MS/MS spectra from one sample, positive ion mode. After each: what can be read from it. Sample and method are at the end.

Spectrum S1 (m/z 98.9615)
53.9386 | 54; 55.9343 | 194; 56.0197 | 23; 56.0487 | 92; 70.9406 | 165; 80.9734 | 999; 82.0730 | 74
Reads as inorganic or metal-containing ion.

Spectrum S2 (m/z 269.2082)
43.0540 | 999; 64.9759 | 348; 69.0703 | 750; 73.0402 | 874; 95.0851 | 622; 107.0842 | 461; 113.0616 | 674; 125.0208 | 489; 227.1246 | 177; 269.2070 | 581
By mass alone: 69.0703 C5H9+, 43.0540 C3H7+.

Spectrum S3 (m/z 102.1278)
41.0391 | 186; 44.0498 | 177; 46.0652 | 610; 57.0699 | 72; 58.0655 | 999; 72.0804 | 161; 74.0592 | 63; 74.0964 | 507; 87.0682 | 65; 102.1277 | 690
Neutral losses: C2H4 to 74.0964, C4H8 to 46.0652. [M+H]+ of C6H15N, probably Triethylamine, CCN(CC)CC. Likely class: Organonitrogen compounds.
Possible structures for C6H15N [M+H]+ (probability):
  Triethylamine, CCN(CC)CC, p=80%
  other, p=20%

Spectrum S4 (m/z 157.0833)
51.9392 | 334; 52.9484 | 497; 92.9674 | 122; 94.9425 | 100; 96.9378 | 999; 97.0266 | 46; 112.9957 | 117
Reads as inorganic or metal-containing ion.

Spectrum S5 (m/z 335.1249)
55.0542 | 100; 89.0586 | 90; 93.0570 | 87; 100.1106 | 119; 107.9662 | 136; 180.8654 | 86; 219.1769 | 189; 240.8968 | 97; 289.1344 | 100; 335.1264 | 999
By mass alone: 89.0586 C4H9O2+, 55.0542 C4H7+. Often a marker: 89.0586 (polyethylene glycol unit); isomers are possible.

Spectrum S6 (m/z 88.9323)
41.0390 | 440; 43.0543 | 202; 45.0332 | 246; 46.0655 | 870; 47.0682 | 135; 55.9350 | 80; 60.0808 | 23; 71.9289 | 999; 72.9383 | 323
Likely iron adduct ion: FeHO2+.

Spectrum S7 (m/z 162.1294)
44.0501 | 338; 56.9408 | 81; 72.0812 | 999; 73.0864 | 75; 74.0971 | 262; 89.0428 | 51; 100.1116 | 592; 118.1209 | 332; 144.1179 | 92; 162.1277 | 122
By mass alone: 100.1116 C6H14N+, 44.0501 C2H6N+.

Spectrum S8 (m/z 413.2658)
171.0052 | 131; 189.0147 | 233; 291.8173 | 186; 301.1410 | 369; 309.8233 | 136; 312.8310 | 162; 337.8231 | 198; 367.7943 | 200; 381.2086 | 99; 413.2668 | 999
Ion C24H38NaO4+, likely [M+Na]+ of C24H38O4; structure open.

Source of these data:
Organism: Homo sapiens
Instrument: 6545 Q-TOF LC/MS
Dataset: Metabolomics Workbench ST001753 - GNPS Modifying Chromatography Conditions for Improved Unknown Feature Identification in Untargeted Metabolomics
